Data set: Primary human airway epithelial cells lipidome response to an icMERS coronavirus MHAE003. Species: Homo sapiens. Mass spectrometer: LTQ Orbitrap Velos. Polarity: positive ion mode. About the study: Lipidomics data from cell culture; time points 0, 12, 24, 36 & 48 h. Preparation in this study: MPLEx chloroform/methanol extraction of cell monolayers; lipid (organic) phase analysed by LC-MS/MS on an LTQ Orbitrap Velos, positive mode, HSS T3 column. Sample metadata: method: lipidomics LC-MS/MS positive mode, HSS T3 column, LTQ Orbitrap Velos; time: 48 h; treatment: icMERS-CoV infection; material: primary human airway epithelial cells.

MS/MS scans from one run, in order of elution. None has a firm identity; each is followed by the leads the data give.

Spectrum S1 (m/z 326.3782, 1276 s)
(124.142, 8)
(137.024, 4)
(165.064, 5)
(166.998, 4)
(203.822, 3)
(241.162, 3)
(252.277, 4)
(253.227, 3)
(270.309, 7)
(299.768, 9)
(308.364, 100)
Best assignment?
Ion formula probably C22H48N+. A better scan would help confirm this.

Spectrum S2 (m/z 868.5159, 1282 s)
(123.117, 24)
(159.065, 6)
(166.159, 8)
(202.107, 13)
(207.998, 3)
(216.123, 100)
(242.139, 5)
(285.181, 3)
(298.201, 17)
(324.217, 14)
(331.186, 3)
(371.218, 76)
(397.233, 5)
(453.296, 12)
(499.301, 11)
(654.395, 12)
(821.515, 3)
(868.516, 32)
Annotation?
Small ions: 166.159 C11H20N+, 123.117 C9H15+. No formula scored well. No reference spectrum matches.

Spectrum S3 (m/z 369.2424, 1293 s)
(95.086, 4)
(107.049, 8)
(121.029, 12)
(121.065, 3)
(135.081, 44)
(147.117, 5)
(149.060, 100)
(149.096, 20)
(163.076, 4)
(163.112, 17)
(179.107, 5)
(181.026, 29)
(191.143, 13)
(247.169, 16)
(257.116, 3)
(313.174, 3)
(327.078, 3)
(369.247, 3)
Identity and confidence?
C24H33O3+; most likely C24H32O3 as [M+H]+. No structure assigned.
Peak assignments: m/z 107.049 C7H7O+; m/z 121.029 C7H5O2+; m/z 135.081 C9H11O+; m/z 147.117 C11H15+; m/z 149.060 C9H9O2+; m/z 149.096 C10H13O+; m/z 163.076 C10H11O2+; m/z 163.112 C11H15O+; m/z 179.107 C11H15O2+ (C13H18O lost); m/z 191.143 C13H19O+ (C11H14O2 lost); m/z 247.169 C16H23O2+ (C8H10O lost); m/z 369.247 C24H33O3+ precursor

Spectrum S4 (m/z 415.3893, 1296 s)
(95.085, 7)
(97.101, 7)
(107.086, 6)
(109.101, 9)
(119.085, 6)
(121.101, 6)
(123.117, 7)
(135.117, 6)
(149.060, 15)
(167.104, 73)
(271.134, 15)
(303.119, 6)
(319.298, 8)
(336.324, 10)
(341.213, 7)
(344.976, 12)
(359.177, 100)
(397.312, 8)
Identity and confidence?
Small ions: 135.117 C10H15+, 123.117 C9H15+, 121.101 C9H13+, 119.085 C9H11+, 109.101 C8H13+, 107.086 C8H11+, 97.101 C7H13+, 95.085 C7H11+. No formula scored well. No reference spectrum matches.

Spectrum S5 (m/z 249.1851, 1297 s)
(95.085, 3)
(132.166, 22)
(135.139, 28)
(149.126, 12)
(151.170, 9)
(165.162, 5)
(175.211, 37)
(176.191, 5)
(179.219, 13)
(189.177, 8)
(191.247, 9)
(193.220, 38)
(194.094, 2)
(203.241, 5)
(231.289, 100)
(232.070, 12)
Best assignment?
Ion formula C16H25O2+; adduct and structure open. A better scan would help confirm this. Much of the strong signal is not assigned to this ion.

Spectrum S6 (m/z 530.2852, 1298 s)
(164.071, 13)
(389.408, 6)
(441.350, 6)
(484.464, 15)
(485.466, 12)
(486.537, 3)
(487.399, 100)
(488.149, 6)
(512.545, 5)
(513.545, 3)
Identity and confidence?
Ion formula C24H46NNaO8P+; adduct and structure open. A better scan would help confirm this. Much of the strong signal is not assigned to this ion.

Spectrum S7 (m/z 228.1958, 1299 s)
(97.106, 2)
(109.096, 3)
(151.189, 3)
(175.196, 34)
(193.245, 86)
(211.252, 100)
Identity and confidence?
Ion formula C13H26NO2+; adduct and structure open. A better scan would help confirm this. Much of the strong signal is not assigned to this ion.

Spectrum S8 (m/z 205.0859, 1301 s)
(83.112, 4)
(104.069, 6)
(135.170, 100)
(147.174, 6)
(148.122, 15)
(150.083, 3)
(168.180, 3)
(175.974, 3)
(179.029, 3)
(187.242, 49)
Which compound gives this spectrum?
Ion formula C12H13O3+; adduct and structure open. A better scan would help confirm this. Much of the strong signal is not assigned to this ion.

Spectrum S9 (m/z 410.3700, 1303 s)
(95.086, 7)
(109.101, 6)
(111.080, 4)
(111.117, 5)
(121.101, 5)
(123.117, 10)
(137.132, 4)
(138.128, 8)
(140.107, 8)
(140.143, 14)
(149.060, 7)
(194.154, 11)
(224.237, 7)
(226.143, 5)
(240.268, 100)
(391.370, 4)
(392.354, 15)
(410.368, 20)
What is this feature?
Small ions: 140.143 C9H18N+, 138.128 C9H16N+, 123.117 C9H15+, 109.101 C8H13+, 95.086 C7H11+. No formula scored well. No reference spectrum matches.

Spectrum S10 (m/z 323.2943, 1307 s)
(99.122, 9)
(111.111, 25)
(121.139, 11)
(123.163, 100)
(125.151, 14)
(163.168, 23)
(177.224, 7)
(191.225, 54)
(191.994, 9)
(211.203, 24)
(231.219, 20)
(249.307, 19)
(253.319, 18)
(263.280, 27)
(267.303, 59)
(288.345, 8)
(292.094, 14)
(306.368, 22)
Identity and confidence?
Ion formula probably C21H39O2+. A better scan would help confirm this. Much of the strong signal is not assigned to this ion.

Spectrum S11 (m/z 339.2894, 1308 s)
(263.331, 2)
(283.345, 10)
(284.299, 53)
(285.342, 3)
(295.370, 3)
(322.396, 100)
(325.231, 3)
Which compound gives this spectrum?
Ion formula C21H39O3+; adduct and structure open. A better scan would help confirm this. Much of the strong signal is not assigned to this ion.

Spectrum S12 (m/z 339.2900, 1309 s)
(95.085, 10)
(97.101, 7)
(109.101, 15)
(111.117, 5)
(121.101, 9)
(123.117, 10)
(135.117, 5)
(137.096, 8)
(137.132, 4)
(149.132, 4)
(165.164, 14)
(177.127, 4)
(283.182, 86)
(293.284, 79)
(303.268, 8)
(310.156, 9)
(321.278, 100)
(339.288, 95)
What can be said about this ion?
C21H39O3+; most likely C21H38O3 as [M+H]+. No structure assigned.
Peak assignments: m/z 95.085 C7H11+; m/z 97.101 C7H13+; m/z 109.101 C8H13+; m/z 111.117 C8H15+; m/z 121.101 C9H13+; m/z 123.117 C9H15+; m/z 135.117 C10H15+; m/z 137.096 C9H13O+; m/z 137.132 C10H17+; m/z 149.132 C11H17+ (C10H22O3 lost); m/z 165.164 C12H21+ (C9H18O3 lost); m/z 177.127 C12H17O+ (C9H22O2 lost); m/z 293.284 C20H37O+ (CH2O2 lost); m/z 303.268 C21H35O+ (2 H2O lost); m/z 321.278 C21H37O2+ (H2O lost); m/z 339.288 C21H39O3+ precursor

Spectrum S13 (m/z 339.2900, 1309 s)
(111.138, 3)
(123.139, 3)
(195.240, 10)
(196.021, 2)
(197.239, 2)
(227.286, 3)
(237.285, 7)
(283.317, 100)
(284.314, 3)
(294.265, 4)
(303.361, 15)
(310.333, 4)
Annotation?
Ion formula C21H39O3+; adduct and structure open. A better scan would help confirm this. Much of the strong signal is not assigned to this ion.

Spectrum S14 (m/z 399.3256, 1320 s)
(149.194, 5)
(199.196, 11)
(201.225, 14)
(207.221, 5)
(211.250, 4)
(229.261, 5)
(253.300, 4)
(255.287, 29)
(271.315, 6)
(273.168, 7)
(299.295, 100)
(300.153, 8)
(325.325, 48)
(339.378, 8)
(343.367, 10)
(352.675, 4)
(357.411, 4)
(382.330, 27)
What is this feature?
Ion formula C27H43O2+; adduct and structure open. A better scan would help confirm this.

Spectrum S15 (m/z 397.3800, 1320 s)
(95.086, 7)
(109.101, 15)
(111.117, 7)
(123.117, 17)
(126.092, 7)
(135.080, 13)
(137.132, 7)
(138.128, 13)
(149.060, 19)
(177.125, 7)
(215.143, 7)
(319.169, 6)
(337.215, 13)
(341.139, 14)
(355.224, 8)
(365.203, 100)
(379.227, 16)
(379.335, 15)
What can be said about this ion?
Small ions: 138.128 C9H16N+, 137.132 C10H17+, 123.117 C9H15+, 111.117 C8H15+, 109.101 C8H13+, 95.086 C7H11+. No formula scored well. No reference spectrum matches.
